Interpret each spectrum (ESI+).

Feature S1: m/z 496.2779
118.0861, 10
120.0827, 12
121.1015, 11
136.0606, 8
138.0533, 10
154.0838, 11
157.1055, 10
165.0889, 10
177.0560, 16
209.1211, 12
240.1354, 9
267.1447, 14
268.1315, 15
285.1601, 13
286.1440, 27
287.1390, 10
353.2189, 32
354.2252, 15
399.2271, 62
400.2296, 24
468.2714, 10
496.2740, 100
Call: By mass alone: 121.1015 C9H13+, 118.0861 C5H12NO2+. No formula scored well. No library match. Eluted at 319 s.

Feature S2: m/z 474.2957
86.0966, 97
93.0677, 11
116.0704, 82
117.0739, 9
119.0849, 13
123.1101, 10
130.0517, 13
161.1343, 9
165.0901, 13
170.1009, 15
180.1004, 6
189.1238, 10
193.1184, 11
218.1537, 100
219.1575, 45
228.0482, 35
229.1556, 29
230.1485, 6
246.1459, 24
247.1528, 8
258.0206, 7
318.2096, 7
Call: Tentative composition C26H40N3O5+. Confidence 0.55. Eluted at 320 s.
Chance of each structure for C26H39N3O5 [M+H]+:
- CCC(C(=O)NCC(=O)N(C)C(C(=O)N1CCCC1C(=O)O)C(C)C)C(C)(C)c1ccccc1 (0.14)
- none of these (0.86)
Fragment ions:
- m/z 230.1485 C10H20N3O3+
- m/z 229.1556 C11H21N2O3+
- m/z 218.1537 C14H20NO+
- m/z 193.1184 C7H17N2O4+
- m/z 189.1238 C8H17N2O3+
- m/z 165.0901 C10H13O2+
- m/z 130.0517 C8H6N2+•
- m/z 119.0849 C9H11+
- m/z 116.0704 C5H10NO2+
- m/z 86.0966 C5H12N+

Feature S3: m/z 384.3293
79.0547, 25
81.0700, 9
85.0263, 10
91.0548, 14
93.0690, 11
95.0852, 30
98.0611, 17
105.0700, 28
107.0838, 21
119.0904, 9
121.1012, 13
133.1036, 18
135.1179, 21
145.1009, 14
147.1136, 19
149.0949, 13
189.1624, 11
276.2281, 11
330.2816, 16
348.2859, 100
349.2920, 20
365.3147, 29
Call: By mass alone: 145.1009 C11H13+, 121.1012 C9H13+, 105.0700 C8H9+, 95.0852 C7H11+, 93.0690 C7H9+, 91.0548 C7H7+, 81.0700 C6H9+, 79.0547 C6H7+. Candidate ion formulas, none certain: C23H46NOS+ 0.16. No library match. Eluted at 320 s.

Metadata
Sample origin: Mus musculus
MS platform: maXis
Preparation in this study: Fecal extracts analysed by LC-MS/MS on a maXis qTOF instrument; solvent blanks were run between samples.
Time: 24 hours
Treatment: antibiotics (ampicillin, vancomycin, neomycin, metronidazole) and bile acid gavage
Material: feces
Method: maXis qTOF, LC-MS/MS
Study: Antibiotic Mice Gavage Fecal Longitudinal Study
Keywords: Bile Acids, Gavage Mice, Fecal Longitudinal
Accession: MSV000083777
